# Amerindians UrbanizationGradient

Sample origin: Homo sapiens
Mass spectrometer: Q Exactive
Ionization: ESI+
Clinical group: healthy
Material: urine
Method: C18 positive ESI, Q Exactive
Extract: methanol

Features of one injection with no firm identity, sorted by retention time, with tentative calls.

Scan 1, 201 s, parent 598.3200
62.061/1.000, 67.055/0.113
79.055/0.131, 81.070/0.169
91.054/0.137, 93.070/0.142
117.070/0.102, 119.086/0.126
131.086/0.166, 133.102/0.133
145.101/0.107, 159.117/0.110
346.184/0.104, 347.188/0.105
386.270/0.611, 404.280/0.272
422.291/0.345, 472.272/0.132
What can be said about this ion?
Small ions: 159.117 C12H15+, 145.101 C11H13+, 133.102 C10H13+, 131.086 C10H11+, 119.086 C9H11+, 117.070 C9H9+, 93.070 C7H9+, 91.054 C7H7+, 81.070 C6H9+, 79.055 C6H7+, 67.055 C5H7+, 62.061 C2H8NO+.

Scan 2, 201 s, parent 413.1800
76.040/0.118, 81.070/0.090 <C6H9+>
93.070/0.061 <C7H9+>, 95.086/0.061 <C7H11+>
107.085/0.062 <C8H11+>, 133.102/0.059 <C10H13+>
145.101/0.058 <C11H13+>, 151.076/0.092 <C9H11O2+>
159.117/0.092 <C12H15+>, 161.133/0.075 <C12H17+>
173.133/0.069 <C13H17+>, 177.128/0.108 <C12H17O+>
199.148/0.090 <C15H19+>, 237.146/1.000 <C12H22NaO3+>
238.150/0.060, 319.242/0.069
337.253/0.079, 413.176/0.063 <C18H30NaO9+ precursor>
What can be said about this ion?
C18H30NaO9+; most likely C18H30O9 as [M+Na]+. No structure assigned. This ion alone may not settle the call.

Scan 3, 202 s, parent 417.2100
81.070/0.525 <C6H9+>, 93.070/0.510 <C7H9+>
95.086/0.615 <C7H11+>, 101.060/0.394 <C5H9O2+>
107.086/0.386 <C8H11+>, 109.101/0.302 <C8H13+>
111.044/0.419 <C6H7O2+>, 121.101/0.895 <C9H13+>
135.117/0.541 <C10H15+>, 150.092/0.523
166.086/0.315, 177.164/1.000 <C13H21+>
187.148/0.562 <C14H19+>, 205.159/0.636 <C14H21O+>
223.170/0.625 <C14H23O2+>, 232.097/0.575
241.180/0.303 <C14H25O3+>, 292.118/0.413
Which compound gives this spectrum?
Ion formula probably C20H33O9+. This scan alone may not settle the call.

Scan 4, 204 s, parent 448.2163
76.040/0.021, 135.081/0.130 <C9H11O+>
177.128/0.034, 181.086/1.000 <C10H13O3+>
182.090/0.048, 219.139/0.031
237.149/0.392 <C14H21O3+>, 237.183/0.024
238.152/0.023
Identity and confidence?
Ion formula probably C20H34NO10+.

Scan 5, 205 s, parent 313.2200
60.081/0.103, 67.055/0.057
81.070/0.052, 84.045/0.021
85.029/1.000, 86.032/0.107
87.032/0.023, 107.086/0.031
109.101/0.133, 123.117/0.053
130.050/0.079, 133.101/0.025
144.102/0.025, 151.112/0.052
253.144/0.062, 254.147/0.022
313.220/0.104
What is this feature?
Small ions: 151.112 C10H15O+, 123.117 C9H15+, 109.101 C8H13+, 85.029 C4H5O2+, 81.070 C6H9+, 67.055 C5H7+, 60.081 C3H10N+.

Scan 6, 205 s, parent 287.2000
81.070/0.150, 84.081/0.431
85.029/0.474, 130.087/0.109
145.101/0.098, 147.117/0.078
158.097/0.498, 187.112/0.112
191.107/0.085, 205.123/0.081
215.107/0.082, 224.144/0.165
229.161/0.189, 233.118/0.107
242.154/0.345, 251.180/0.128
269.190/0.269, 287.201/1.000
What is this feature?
Neutral losses: H2O to 269.190, 2 H2O to 251.180. Small ions: 147.117 C11H15+, 145.101 C11H13+, 85.029 C4H5O2+, 84.081 C5H10N+, 81.070 C6H9+.

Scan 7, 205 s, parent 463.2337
81.070/0.384 <C6H9+>, 107.086/0.096 <C8H11+>
119.086/0.098 <C9H11+>, 147.117/0.109 <C11H15+>
159.117/0.114 <C12H15+>, 161.096/0.142 <C11H13O+>
185.133/0.095 <C14H17+>, 187.112/0.154 <C13H15O+>
189.128/0.325 <C13H17O+>, 209.133/0.780 <C16H17+>
210.136/0.252, 251.180/0.123 <C19H23+>
269.190/0.773 <C19H25O+>, 287.200/1.000 <C19H27O2+>
333.222/0.161 <C24H29O+>, 334.225/0.094
351.232/0.120 <C24H31O2+>, 463.233/0.435 <C25H35O8+ precursor>
Which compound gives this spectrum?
C25H35O8+; most likely C25H34O8 as [M+H]+. No structure assigned.
Chance of each structure for C25H34O8 [M+H]+: 6-dehydrotestosterone 17-glucosiduronic acid, CC12CCC(=O)C=C1C=CC1C2CCC2(C)C(OC3OC(C(=O)O)C(O)C(O)C3O)CCC12, p=0.07 | CC12CCC3C(CC=C4C=C(OC5OC(C(=O)O)C(O)C(O)C5O)CCC43C)C1CCC2=O, p=0.05 | none of these, p=0.88

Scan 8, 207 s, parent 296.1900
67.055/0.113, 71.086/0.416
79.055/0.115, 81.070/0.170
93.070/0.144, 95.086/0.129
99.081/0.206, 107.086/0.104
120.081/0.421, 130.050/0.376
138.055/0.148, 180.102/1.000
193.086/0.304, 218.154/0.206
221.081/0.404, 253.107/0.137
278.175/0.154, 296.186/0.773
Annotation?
Small ions: 120.081 C8H10N+, 107.086 C8H11+, 95.086 C7H11+, 93.070 C7H9+, 81.070 C6H9+, 79.055 C6H7+, 71.086 C5H11+, 67.055 C5H7+.

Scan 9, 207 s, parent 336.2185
60.081/0.080 <C3H10N+>, 81.070/0.041 <C6H9+>
83.086/0.028, 85.029/1.000 <C4H5O2+>
91.054/0.052 <C7H7+>, 93.070/0.038
105.070/0.081 <C8H9+>, 107.086/0.028
119.086/0.047 <C9H11+>, 133.101/0.068 <C10H13+>
144.102/0.030, 147.117/0.224 <C11H15+>
157.050/0.052 <C7H9O4+>, 175.112/0.073 <C12H15O+>
197.081/0.157 <C10H13O4+>, 198.084/0.030
277.143/0.096 <C16H21O4+ (loss of C3H9N)>, 336.217/0.393 <C19H30NO4+ precursor>
Which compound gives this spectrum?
Ion formula probably C19H30NO4+.

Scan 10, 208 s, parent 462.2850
76.040/0.073 <C2H6NO2+>, 81.070/0.088 <C6H9+>
95.086/0.051 <C7H11+>, 107.086/0.053 <C8H11+>
109.102/0.050 <C8H13+>, 119.086/0.082 <C9H11+>
189.128/0.051 <C13H17O+>, 199.149/0.061 <C15H19+>
209.133/1.000 <C16H17+>, 210.137/0.057
227.144/0.083 <C16H19O+>, 269.192/0.117 <C19H25O+>
287.201/0.109 <C19H27O2+>, 315.211/0.084 <C24H27+>
333.222/0.243 <C24H29O+>, 351.233/0.204 <C24H31O2+>
408.254/0.053 <C26H34NO3+ (loss of 3 H2O)>, 426.265/0.136 <C26H36NO4+ (loss of 2 H2O)>
Identity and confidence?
C26H40NO6+; most likely C26H39NO6 as [M+H]+. No structure assigned.
Chance of each structure for C26H39NO6 [M+H]+: CC(CCC(=O)NCC(=O)O)C1CCC2C3C(O)CC4=CC(=O)CCC4(C)C3CC(O)C12C (in silico), p=0.10 | none of these, p=0.90

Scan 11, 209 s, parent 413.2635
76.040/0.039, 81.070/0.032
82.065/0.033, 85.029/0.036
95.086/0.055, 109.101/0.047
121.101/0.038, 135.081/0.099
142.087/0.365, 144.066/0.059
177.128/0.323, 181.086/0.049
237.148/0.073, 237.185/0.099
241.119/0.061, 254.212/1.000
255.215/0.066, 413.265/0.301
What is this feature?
Small ions: 144.066 C6H10NO3+, 142.087 C7H12NO2+, 135.081 C9H11O+, 95.086 C7H11+. Tentative formulas, best first: C21H37N2O6+, score 0.13.

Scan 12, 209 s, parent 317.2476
81.070/0.318 <C6H9+>, 93.070/0.253 <C7H9+>
95.086/0.260 <C7H11+>, 107.086/0.277 <C8H11+>
109.101/0.183 <C8H13+>, 121.101/0.214 <C9H13+>
135.117/0.288 <C10H15+>, 144.066/1.000
149.133/0.607 <C11H17+>, 159.117/0.180 <C12H15+>
161.060/0.198 <C10H9O2+>, 161.133/0.218 <C12H17+>
162.022/0.167, 204.087/0.353
255.211/0.181 <C19H27+ (loss of C2H6O2)>, 281.226/0.305 <C21H29+ (loss of 2 H2O)>
299.237/0.310 <C21H31O+ (loss of H2O)>, 317.248/0.917 <C21H33O2+ precursor>
What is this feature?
C21H33O2+; most likely C21H32O2 as [M+H]+. No structure assigned.
Chance of each structure for C21H32O2 [M+H]+: 5beta-pregnan-3,20-dione, CC(=O)C1CCC2C3CCC4CC(=O)CCC4(C)C3CCC12C, p=0.30 | CC(=O)C1CCC2C3CCC4CCCCC4(C)C3CC(=O)C12C, p=0.11 | CC(=O)C1CC(=O)C2C3CCC4CCCCC4(C)C3CCC12C, p=0.10 | CC12CC(=O)C3C(CCC4CCCCC43C)C1CCC2CC=O, p=0.04 | none of these, p=0.45

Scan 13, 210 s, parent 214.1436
55.055/0.225 <C4H7+>, 67.055/0.073 <C5H7+>
69.070/0.168 <C5H9+>, 76.040/0.158 <C2H6NO2+>
81.070/0.119 <C6H9+>, 83.086/0.126 <C6H11+>
90.055/0.752 <C3H8NO2+>, 93.070/0.089 <C7H9+>
97.101/0.277 <C7H13+>, 121.101/0.068 <C9H13+ (loss of C2H7NO3)>
125.096/0.104 <C8H13O+ (loss of C3H7NO2)>, 139.112/0.082 <C9H15O+ (loss of C2H5NO2)>
170.083/0.172, 173.078/0.091
182.083/0.509, 191.089/1.000
200.094/0.069, 214.144/0.168 <C11H20NO3+ precursor>
Best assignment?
Ion formula C11H20NO3+; adduct and structure open.

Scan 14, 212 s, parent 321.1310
69.070/0.053 <C5H9+>, 81.070/0.084 <C6H9+>
85.029/0.048 <C4H5O2+>, 93.070/0.063 <C7H9+>
95.086/0.104 <C7H11+>, 107.086/0.070 <C8H11+>
109.101/0.073 <C8H13+>, 119.086/0.067 <C9H11+>
121.101/0.068 <C9H13+>, 124.023/0.050
130.050/0.088, 133.101/0.048 <C10H13+>
135.117/0.054 <C10H15+>, 149.096/0.140 <C10H13O+>
164.017/0.044, 165.091/0.396 <C10H13O2+>
303.159/0.047, 321.131/1.000 <C15H22NaO6+ precursor>
Which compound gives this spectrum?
Ion formula probably C15H22NaO6+.

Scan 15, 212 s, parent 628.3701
76.040/0.191 <C2H6NO2+>, 107.086/0.047 <C8H11+>
158.081/0.137 <C7H12NO3+>, 159.117/0.065 <C12H15+>
199.148/0.091 <C15H19+>, 209.133/0.191 <C16H17+>
211.148/0.059 <C16H19+>, 213.164/0.111 <C16H21+>
225.164/0.053 <C17H21+>, 227.144/0.153 <C16H19O+>
227.179/0.071 <C17H23+>, 319.242/0.275 <C24H31+>
337.253/0.529 <C24H33O+>, 338.256/0.057
412.285/1.000, 413.289/0.101
430.296/0.319 <C26H40NO4+>, 448.306/0.057 <C26H42NO5+>
What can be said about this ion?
C32H54NO11+; most likely C32H53NO11 as [M+H]+. No structure assigned.
Chance of each structure for C32H53NO11 [M+H]+: CC(CCC(=O)NCC(=O)O)C1CCC2C3C(O)CC4CC(OC5OC(CO)C(O)C(O)C5O)CCC4(C)C3CC(O)C12C (in silico), p=0.08 | CC(CCC(=O)NCC(=O)O)C1CCC2C3C(O)CC4CC(O)CCC4(C)C3CC(OC3OC(CO)C(O)C(O)C3O)C12C (in silico), p=0.03 | none of these, p=0.89

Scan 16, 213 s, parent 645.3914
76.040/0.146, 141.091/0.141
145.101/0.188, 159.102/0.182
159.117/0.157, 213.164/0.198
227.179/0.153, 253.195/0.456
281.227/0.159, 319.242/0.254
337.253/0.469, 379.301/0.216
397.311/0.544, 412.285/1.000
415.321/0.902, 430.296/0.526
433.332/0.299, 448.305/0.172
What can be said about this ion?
Small ions: 159.117 C12H15+, 159.102 C8H15O3+, 145.101 C11H13+, 141.091 C8H13O2+, 76.040 C2H6NO2+.

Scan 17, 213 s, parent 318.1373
67.055/0.065 <C5H7+>, 76.022/0.083 <C2H6NS+>
81.070/0.086 <C6H9+>, 84.045/0.120 <C4H6NO+>
85.029/0.068 <C4H5O2+>, 93.070/0.079 <C7H9+>
95.086/0.235 <C7H11+>, 109.101/0.119 <C8H13+>
116.017/0.061 <C4H6NOS+>, 118.032/0.085 <C4H8NOS+>
119.086/0.071 <C9H11+>, 120.995/0.062 <C3H5O3S+>
122.027/0.825 <C3H8NO2S+>, 130.050/0.433 <C5H8NO3+>
137.096/0.089 <C9H13O+>, 146.027/0.088 <C5H8NO2S+>
162.022/1.000 <C5H8NO3S+>, 164.038/0.405 <C5H10NO3S+>
Best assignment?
Ion formula probably C14H24NO5S+.

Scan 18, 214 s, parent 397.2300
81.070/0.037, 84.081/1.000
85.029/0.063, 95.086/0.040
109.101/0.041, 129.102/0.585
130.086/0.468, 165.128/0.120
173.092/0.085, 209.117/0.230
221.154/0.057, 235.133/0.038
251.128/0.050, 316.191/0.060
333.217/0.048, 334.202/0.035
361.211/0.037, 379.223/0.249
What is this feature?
Small ions: 173.092 C7H13N2O3+, 165.128 C11H17O+, 130.086 C6H12NO2+, 129.102 C6H13N2O+, 85.029 C4H5O2+, 84.081 C5H10N+. Tentative formulas, best first: C18H34N2NaO6+, score 0.22.

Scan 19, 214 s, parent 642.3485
76.040/0.194 <C2H6NO2+>, 147.117/0.058 <C11H15+>
158.081/0.134 <C7H12NO3+>, 159.117/0.069 <C12H15+>
199.148/0.115 <C15H19+>, 209.133/0.226 <C16H17+>
211.149/0.056 <C16H19+>, 213.164/0.133 <C16H21+>
227.144/0.180 <C16H19O+>, 227.179/0.073 <C17H23+>
231.142/0.072, 241.196/0.052 <C18H25+>
319.242/0.308 <C24H31+>, 337.253/0.592 <C24H33O+>
338.256/0.060, 412.285/1.000 <C26H38NO3+>
413.288/0.134, 430.296/0.389 <C26H40NO4+>
Annotation?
Tentatively CC(CCC(=O)NCC(=O)O)C1CCC2C3C(O)CC4CC(OC5OC(C(=O)O)C(O)C(O)C5O)CCC4(C)C3CC(O)C12C or a related isomer (C32H51NO12, [M+H]+). Class: Steroids and steroid derivatives.
Chance of each structure for C32H51NO12 [M+H]+: CC(CCC(=O)NCC(=O)O)C1CCC2C3C(O)CC4CC(OC5OC(C(=O)O)C(O)C(O)C5O)CCC4(C)C3CC(O)C12C, p=0.10 | CC(CCC(=O)NCC(=O)O)C1CCC2C3CCC4CC(OC5OC(C(=O)O)C(O)C(O)C5O)CC(O)C4(C)C3CC(O)C12C, p=0.04 | CC(CCC(=O)NCC(=O)O)C1CCC2C3C(O)CC4CC(O)CCC4(C)C3CC(OC3OC(C(=O)O)C(O)C(O)C3O)C12C (in silico), p=0.03 | none of these, p=0.83

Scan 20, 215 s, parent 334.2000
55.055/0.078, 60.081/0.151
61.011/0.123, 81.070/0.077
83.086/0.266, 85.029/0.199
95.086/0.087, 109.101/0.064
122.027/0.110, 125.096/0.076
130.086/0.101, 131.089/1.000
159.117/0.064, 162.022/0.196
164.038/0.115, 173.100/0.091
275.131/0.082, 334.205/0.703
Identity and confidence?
Small ions: 159.117 C12H15+, 130.086 C6H12NO2+, 125.096 C8H13O+, 109.101 C8H13+, 95.086 C7H11+, 85.029 C4H5O2+, 83.086 C6H11+, 81.070 C6H9+, 60.081 C3H10N+, 55.055 C4H7+.

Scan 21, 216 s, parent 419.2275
67.055/0.185 <C5H7+>, 69.070/0.158 <C5H9+>
81.070/0.473 <C6H9+>, 83.086/0.242 <C6H11+>
95.086/0.633 <C7H11+>, 97.101/0.276 <C7H13+>
107.086/0.155 <C8H11+>, 109.101/0.505 <C8H13+>
119.086/0.148 <C9H11+>, 121.101/0.121 <C9H13+>
123.117/0.408 <C9H15+>, 133.101/0.219 <C10H13+>
137.096/0.126 <C9H13O+>, 179.180/0.356 <C13H23+>
189.164/0.752 <C14H21+>, 197.190/0.329 <C13H25O+>
207.175/1.000 <C14H23O+>, 225.185/0.442 <C14H25O2+>
Annotation?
C20H35O9+; most likely C20H34O9 as [M+H]+. No structure assigned.

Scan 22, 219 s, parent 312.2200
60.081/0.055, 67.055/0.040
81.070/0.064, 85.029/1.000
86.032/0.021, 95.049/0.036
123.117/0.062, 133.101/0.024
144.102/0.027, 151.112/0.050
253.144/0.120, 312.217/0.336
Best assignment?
Small ions: 123.117 C9H15+, 85.029 C4H5O2+, 81.070 C6H9+, 60.081 C3H10N+.

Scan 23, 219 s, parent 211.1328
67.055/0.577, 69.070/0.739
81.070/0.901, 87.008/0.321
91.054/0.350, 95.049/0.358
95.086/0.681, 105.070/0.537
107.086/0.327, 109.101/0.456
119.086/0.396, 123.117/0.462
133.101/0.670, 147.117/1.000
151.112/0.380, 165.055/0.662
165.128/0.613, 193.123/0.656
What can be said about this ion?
Neutral losses: H2O to 193.123, CH2O2 to 165.128, C2H4O2 to 151.112, CH2O2 + H2O to 147.117. Small ions: 165.128 C11H17O+, 151.112 C10H15O+, 147.117 C11H15+, 133.101 C10H13+, 123.117 C9H15+, 119.086 C9H11+, 109.101 C8H13+, 107.086 C8H11+, 105.070 C8H9+, 95.086 C7H11+, 95.049 C6H7O+, 91.054 C7H7+, 87.008 C3H3O3+, 81.070 C6H9+, 69.070 C5H9+, 67.055 C5H7+.

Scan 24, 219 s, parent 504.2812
69.034/0.073 <C4H5O+>, 69.070/0.058 <C5H9+>
83.086/0.064 <C6H11+>, 85.029/1.000 <C4H5O2+>
97.029/0.034, 107.086/0.022
113.024/0.043 <C5H5O3+>, 141.018/0.025
149.133/0.049 <C11H17+>, 167.143/0.035
261.061/0.027, 269.175/0.102 <C15H25O4+>
275.200/0.025, 328.248/0.048 <C18H34NO4+>
329.173/0.153, 447.348/0.022
486.270/0.038, 504.281/0.384 <C24H42NO10+ precursor>
Identity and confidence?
Ion formula probably C24H42NO10+. This scan alone may not settle the call.

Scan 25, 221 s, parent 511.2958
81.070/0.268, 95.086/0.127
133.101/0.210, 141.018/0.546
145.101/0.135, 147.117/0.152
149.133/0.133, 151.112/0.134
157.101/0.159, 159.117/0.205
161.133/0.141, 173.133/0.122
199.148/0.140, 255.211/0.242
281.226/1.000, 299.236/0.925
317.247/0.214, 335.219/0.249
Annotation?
Small ions: 173.133 C13H17+, 161.133 C12H17+, 159.117 C12H15+, 157.101 C12H13+, 151.112 C10H15O+, 149.133 C11H17+, 147.117 C11H15+, 145.101 C11H13+, 133.101 C10H13+, 95.086 C7H11+, 81.070 C6H9+. Tentative formulas, best first: C25H43N4O5S+, score 0.11.
